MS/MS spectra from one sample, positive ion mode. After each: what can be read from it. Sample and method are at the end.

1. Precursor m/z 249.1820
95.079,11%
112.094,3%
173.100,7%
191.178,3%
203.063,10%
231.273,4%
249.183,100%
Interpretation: Ion formula probably C14H26NaO2+. A better scan would help confirm this. Observed at 6.6 min.

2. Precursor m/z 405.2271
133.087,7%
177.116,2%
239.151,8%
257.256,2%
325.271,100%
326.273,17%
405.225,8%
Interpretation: Ion formula probably C23H33O6+. Possibly formed in the source. Much of the strong signal is not assigned to this ion. Observed at 6.7 min.

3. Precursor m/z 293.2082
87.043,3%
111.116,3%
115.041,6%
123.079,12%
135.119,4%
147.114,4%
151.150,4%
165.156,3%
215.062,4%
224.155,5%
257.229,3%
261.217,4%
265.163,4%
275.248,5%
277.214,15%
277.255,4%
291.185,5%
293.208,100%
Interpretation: Composition C16H30NaO3+; not identified further. This ion alone may not settle the call. Observed at 6.6 min.

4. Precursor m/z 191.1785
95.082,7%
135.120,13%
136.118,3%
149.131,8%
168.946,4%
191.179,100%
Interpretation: Composition C14H23+; not identified further. Possibly formed in the source. Observed at 6.6 min.

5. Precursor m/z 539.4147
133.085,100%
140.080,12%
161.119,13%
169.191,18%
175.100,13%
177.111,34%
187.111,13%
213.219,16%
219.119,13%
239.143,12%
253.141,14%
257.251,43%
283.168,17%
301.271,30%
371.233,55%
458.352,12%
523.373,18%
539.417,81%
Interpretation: Likely formula C28H58O9 ([M+H]+, ion C28H59O9+). Observed at 6.7 min.

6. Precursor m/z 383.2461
89.059,6% [C4H9O2+]
107.069,100% [C4H11O3+]
127.149,3%
187.028,23% [C4H11O6S+ (loss of C14H28)]
188.030,4%
303.287,16% [C18H39O3+ (loss of SO3)]
304.300,2%
Interpretation: Likely 2-(2-tetradecoxyethoxy)ethyl hydrogen sulfate, CCCCCCCCCCCCCCOCCOCCOS(=O)(=O)O or a close isomer (C18H38O6S, [M+H]+). Class: Organic sulfuric acids and derivatives. Observed at 6.7 min.
Possible structures for C18H38O6S [M+H]+ (probability): 2-(2-tetradecoxyethoxy)ethyl hydrogen sulfate, CCCCCCCCCCCCCCOCCOCCOS(=O)(=O)O 0.75; something else 0.25

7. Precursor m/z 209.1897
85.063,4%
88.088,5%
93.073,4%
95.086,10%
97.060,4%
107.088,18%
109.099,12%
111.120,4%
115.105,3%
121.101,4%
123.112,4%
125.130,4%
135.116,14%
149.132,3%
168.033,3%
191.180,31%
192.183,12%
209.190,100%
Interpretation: Composition C14H25O+; not identified further. A better scan would help confirm this. Observed at 6.6 min.

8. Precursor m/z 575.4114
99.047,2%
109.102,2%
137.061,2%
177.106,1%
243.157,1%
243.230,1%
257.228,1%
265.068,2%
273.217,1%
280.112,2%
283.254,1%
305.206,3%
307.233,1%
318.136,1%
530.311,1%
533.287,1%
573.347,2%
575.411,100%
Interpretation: Ion formula probably C29H60NaO9+. This ion alone may not settle the call. Observed at 6.6 min.

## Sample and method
Organism: Homo sapiens
Acquired on: maXis
Study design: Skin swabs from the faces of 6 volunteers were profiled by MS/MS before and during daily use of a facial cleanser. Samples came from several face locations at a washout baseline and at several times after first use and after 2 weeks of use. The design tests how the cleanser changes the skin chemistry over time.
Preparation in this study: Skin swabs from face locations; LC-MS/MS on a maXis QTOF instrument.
Time: day 14, 88 hours after use
Material: facial skin swab
Treatment: Colgate facial cleanser
Title: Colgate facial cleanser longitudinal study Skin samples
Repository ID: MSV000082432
